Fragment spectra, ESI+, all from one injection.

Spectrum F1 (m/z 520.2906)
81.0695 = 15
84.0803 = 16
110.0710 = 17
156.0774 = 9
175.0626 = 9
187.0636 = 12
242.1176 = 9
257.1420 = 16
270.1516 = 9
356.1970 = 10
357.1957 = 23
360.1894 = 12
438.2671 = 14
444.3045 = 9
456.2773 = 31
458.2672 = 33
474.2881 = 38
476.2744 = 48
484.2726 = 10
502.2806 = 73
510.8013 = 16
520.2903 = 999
Tentative composition C28H42NO8+. Elutes at 10.0 min. Energy setting: 32.

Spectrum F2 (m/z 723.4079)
70.0652 = 13
72.0807 = 17
84.0443 = 17
84.0809 = 14
86.0965 = 44
110.0716 = 59
129.1016 = 10
196.0967 = 10
373.1986 = 999 <C20H30NaO5+>
381.1699 = 16
391.1938 = 16
437.7133 = 13
Tentative composition C40H60NaO10+. Estimated probability 0.65. Elutes at 9.9 min. Energy setting: 32.

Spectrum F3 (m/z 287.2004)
81.0697 = 65 <C6H9+>
93.0702 = 57 <C7H9+>
105.0699 = 50 <C8H9+>
112.1122 = 45
117.0702 = 54 <C9H9+>
131.0851 = 99 <C10H11+>
133.1017 = 45 <C10H13+>
145.1017 = 100 <C11H13+>
146.0965 = 171
147.0810 = 73 <C10H11O+>
157.1020 = 59 <C12H13+>
159.1173 = 85 <C12H15+>
171.1168 = 123 <C13H15+>
173.1328 = 46 <C13H17+>
175.1122 = 78 <C12H15O+>
189.1276 = 70 <C13H17O+ (loss of C6H10O)>
199.1117 = 65 <C14H15O+ (loss of C5H12O)>
201.1636 = 60 <C15H21+ (loss of C4H6O2)>
245.1947 = 52
251.1811 = 49
269.1923 = 133
287.2016 = 999 <C19H27O2+ precursor>
Composition C19H27O2+; not identified further. Estimated probability 0.99. Elutes at 9.9 min. Energy setting: 32.

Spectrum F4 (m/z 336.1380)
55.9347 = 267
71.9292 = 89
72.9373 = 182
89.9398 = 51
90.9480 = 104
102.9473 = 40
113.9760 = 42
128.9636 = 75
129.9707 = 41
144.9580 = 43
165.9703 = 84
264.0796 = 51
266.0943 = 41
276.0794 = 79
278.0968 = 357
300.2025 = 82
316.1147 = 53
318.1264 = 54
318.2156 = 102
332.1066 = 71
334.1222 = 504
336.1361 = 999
Probably not a sample metabolite as such: iron adduct ion, FeC17H28O3+. Estimated probability 0.90. Elutes at 10.0 min. Energy setting: 32.

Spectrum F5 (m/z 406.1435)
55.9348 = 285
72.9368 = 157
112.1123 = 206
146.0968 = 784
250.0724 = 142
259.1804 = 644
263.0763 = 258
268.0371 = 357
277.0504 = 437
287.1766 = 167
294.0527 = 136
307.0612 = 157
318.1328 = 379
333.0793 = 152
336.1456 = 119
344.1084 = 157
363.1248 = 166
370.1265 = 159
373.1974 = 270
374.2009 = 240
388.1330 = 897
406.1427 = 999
Probably not a sample metabolite as such: iron adduct ion, FeC17H33NO4Cl+. This scan alone may not settle the call. Estimated probability 0.76. Elutes at 10.0 min. Energy setting: 32.

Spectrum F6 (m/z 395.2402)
333.2003 = 5
359.2176 = 7
377.2299 = 145 <C20H34NaO5+ (loss of H2O)>
395.2409 = 999 <C20H36NaO6+ precursor>
Composition C20H36NaO6+; not identified further. This scan alone may not settle the call. Estimated probability 0.95. Elutes at 10.0 min. Energy setting: 32.

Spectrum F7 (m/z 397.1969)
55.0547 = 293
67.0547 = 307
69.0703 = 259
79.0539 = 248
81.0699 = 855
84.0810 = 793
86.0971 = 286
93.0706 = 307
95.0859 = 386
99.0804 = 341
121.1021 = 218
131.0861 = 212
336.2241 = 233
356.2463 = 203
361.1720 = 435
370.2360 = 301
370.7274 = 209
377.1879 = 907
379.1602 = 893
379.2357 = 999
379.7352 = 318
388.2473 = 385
Fragments with one fitting formula: 131.0861 C10H11+, 99.0804 C6H11O+, 95.0859 C7H11+, 86.0971 C5H12N+, 84.0810 C5H10N+, 81.0699 C6H9+, 79.0539 C6H7+, 69.0703 C5H9+, 67.0547 C5H7+, 55.0547 C4H7+. No formula scored well. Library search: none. The spectrum may be mixed. Elutes at 10.0 min. Energy setting: 32.

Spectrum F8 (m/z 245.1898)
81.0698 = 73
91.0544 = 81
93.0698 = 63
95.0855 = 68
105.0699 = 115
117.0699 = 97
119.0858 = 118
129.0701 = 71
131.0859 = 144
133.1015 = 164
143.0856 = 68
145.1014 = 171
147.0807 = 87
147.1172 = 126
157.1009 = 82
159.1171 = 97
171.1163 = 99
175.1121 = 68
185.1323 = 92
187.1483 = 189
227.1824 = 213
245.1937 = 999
Fragments with one fitting formula: 159.1171 C12H15+, 157.1009 C12H13+, 147.1172 C11H15+, 145.1014 C11H13+, 143.0856 C11H11+, 133.1015 C10H13+, 131.0859 C10H11+, 129.0701 C10H9+, 119.0858 C9H11+, 117.0699 C9H9+, 105.0699 C8H9+, 95.0855 C7H11+, 93.0698 C7H9+, 91.0544 C7H7+, 81.0698 C6H9+. No formula scored well. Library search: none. Elutes at 10.0 min. Energy setting: 32.

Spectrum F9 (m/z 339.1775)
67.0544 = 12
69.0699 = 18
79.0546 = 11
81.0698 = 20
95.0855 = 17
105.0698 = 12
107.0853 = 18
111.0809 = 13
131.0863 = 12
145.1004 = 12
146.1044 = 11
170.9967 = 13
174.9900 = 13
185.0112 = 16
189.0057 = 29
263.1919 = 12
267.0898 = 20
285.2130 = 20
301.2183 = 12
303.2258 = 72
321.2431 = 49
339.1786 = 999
Tentative composition C16H28NaO6+. This ion alone may not settle the call. Elutes at 10.0 min. Energy setting: 32.

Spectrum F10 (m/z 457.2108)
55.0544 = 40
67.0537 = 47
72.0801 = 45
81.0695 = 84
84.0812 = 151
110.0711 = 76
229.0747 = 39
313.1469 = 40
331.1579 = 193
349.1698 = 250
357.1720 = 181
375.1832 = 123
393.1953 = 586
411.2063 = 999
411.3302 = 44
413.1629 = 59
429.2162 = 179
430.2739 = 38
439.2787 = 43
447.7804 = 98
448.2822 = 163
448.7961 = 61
Losses from the precursor: CO to 429.2162, CH2O2 to 411.2063, CH2O2 + H2O to 393.1953. Fragments with one fitting formula: 110.0711 C5H8N3+, 84.0812 C5H10N+, 81.0695 C6H9+. Ranked ion formulas (unconfirmed): C28H29N2O4+, score 0.10. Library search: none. Elutes at 10.0 min. Energy setting: 32.

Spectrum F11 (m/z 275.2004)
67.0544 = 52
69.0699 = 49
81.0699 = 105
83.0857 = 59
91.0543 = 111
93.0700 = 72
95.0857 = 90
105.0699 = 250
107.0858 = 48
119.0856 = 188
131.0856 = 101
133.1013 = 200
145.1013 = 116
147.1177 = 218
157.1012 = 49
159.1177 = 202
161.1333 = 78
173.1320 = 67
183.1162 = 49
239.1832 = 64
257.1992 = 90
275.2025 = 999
Fragments with one fitting formula: 173.1320 C13H17+, 157.1012 C12H13+, 145.1013 C11H13+, 133.1013 C10H13+, 131.0856 C10H11+, 119.0856 C9H11+, 107.0858 C8H11+, 105.0699 C8H9+, 95.0857 C7H11+, 93.0700 C7H9+, 91.0543 C7H7+, 83.0857 C6H11+, 81.0699 C6H9+, 69.0699 C5H9+, 67.0544 C5H7+. No formula scored well. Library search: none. Elutes at 9.9 min. Energy setting: 32.

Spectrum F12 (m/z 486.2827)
54.0279 = 31
54.0345 = 13
84.0807 = 9
110.0723 = 13
139.0739 = 8
165.0897 = 15
300.1938 = 18
312.1904 = 36
326.2092 = 17
339.1931 = 94 <C20H28NaO3+>
354.2066 = 8
357.2034 = 204 <C20H30NaO4+>
372.2144 = 28 <C20H31NNaO4+>
402.3017 = 33 <C25H40NO3+ (loss of CHNaO3)>
424.2821 = 340 <C25H39NNaO3+ (loss of CH2O3)>
442.2929 = 588 <C25H41NNaO4+ (loss of CO2)>
443.2971 = 11
463.8080 = 8
464.3124 = 7
468.2773 = 38
476.8029 = 8
486.2832 = 999 <C26H41NNaO6+ precursor>
C26H41NNaO6+; most likely C26H41NO6 as [M+Na]+. No structure assigned. Estimated probability 0.83. Elutes at 9.9 min. Energy setting: 32.

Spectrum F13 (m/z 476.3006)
52.9186 = 26
52.9251 = 13
81.0699 = 52 <C6H9+>
99.0802 = 21 <C6H11O+>
110.0716 = 32
133.0887 = 94
188.1435 = 38 <C13H18N+>
220.1341 = 17 <C13H18NO2+>
232.1337 = 22 <C14H18NO2+>
233.1411 = 78 <C14H19NO2+•>
234.1494 = 14 <C14H20NO2+>
259.1575 = 15 <C16H21NO2+•>
262.1415 = 25
304.2335 = 18
314.2124 = 34 <C20H28NO2+>
360.2162 = 125 <C21H30NO4+>
373.1688 = 36
444.2805 = 20
454.2910 = 19
458.2844 = 26
467.2846 = 14
476.3003 = 999 <C27H42NO6+ precursor>
Tentative composition C27H42NO6+. Estimated probability 0.63. Elutes at 10.0 min. Energy setting: 32.

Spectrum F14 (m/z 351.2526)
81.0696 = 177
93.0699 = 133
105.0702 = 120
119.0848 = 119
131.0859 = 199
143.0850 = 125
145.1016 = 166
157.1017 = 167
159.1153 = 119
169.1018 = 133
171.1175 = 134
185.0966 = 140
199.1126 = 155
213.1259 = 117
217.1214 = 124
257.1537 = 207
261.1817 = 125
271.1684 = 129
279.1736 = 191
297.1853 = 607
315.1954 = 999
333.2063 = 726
Tentative composition C21H35O4+. This ion alone may not settle the call. Much of the strong signal is not assigned to this ion. The spectrum may be mixed. Elutes at 10.0 min. Energy setting: 32.

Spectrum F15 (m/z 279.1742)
129.0700 = 24 <C10H9+>
131.0852 = 24 <C10H11+>
149.0240 = 76
155.0853 = 47 <C12H11+>
167.0857 = 58 <C13H11+>
169.1015 = 38 <C13H13+>
179.0848 = 35 <C14H11+>
181.1012 = 115 <C14H13+ (loss of C6H10O)>
183.1170 = 31 <C14H15+ (loss of C6H8O)>
193.1017 = 29 <C15H13+ (loss of C5H10O)>
195.1174 = 60 <C15H15+ (loss of C5H8O)>
197.0970 = 24 <C14H13O+ (loss of C6H10)>
199.1124 = 38 <C14H15O+ (loss of C6H8)>
205.1009 = 27 <C16H13+ (loss of C4H10O)>
207.1175 = 33 <C16H15+ (loss of C4H8O)>
219.1170 = 42 <C17H15+ (loss of C3H8O)>
221.1345 = 46
233.1336 = 39 <C18H17+ (loss of C2H6O)>
235.1478 = 40 <C18H19+ (loss of C2H4O)>
237.1652 = 28
261.1637 = 158 <C20H21+ (loss of H2O)>
279.1746 = 999 <C20H23O+ precursor>
A weak lead: FA 20:8, C20H24O2, [M+H-H2O]+. Estimated probability 0.53. Elutes at 10.0 min. Energy setting: 32.

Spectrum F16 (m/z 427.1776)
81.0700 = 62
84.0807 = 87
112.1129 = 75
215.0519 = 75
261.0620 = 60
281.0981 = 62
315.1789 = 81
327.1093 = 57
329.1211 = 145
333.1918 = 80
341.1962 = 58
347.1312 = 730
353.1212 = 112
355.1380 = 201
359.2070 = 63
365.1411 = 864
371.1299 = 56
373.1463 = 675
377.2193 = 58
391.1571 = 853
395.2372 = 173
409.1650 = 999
Losses from the precursor: 2 H2O to 391.1571, 3 H2O to 373.1463. Fragments with one fitting formula: 84.0807 C5H10N+, 81.0700 C6H9+. No formula scored well. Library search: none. Elutes at 10.0 min. Energy setting: 32.

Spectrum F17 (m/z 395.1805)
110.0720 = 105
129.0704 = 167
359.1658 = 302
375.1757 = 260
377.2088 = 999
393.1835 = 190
Tentative composition C18H22F3N6O+. This scan alone may not settle the call. Elutes at 9.9 min. Energy setting: 32.

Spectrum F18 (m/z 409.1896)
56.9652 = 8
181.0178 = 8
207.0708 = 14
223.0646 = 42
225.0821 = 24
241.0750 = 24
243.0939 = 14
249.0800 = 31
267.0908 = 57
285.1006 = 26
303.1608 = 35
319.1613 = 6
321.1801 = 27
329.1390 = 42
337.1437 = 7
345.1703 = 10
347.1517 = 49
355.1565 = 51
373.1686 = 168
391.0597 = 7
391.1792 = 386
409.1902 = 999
Reads as metal adduct ion. Estimated probability 0.54. Elutes at 9.9 min. Energy setting: 32.

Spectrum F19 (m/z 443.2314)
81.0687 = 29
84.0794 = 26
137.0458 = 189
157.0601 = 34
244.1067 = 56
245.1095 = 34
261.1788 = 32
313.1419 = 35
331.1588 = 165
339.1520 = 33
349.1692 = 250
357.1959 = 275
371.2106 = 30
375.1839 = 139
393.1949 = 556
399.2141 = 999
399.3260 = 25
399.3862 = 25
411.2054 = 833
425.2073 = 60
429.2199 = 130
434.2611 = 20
Losses from the precursor: CH4O to 411.2054. Fragments with one fitting formula: 137.0458 C5H5N4O+. No formula scored well. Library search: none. Elutes at 10.0 min. Energy setting: 32.

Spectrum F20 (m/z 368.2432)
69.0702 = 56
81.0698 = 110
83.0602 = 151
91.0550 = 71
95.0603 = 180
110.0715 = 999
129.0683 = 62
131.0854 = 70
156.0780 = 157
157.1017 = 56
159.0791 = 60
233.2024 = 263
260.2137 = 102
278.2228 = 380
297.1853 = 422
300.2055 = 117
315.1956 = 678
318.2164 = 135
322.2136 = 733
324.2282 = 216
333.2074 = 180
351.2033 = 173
Tentative composition C20H34NO5+. Elutes at 9.9 min. Energy setting: 32.

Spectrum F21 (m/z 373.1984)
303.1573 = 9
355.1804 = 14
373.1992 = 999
Tentative composition C20H30NaO5+. This scan alone may not settle the call. Elutes at 10.0 min. Energy setting: 32.

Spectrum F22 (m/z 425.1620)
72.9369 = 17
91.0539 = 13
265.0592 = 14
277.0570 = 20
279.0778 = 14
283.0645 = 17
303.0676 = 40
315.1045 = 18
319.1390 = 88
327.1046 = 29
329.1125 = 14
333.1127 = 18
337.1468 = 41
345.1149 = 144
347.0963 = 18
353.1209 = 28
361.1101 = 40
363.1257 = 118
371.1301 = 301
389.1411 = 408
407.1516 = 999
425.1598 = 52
Losses from the precursor: H2O to 407.1516, 2 H2O to 389.1411, 3 H2O to 371.1301. Ranked ion formulas (unconfirmed): C19H23F2N4O5+, score 0.08. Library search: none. Elutes at 10.0 min. Energy setting: 32.

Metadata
Organism: Homo sapiens
Acquired on: Thermo Q Exactive HF-X Orbitrap
Study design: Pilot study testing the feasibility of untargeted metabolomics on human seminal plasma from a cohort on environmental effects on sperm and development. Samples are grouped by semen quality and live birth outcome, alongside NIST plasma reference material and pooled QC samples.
Sample metadata: birth outcome: Not-live birth; clinical group: low semen quality; material: seminal plasma; chromatography: Reversed phase; Acquity UPLC HSS T3 C18 (100 x 2.1mm, 1.8um); seminal quality: LSQ
Project: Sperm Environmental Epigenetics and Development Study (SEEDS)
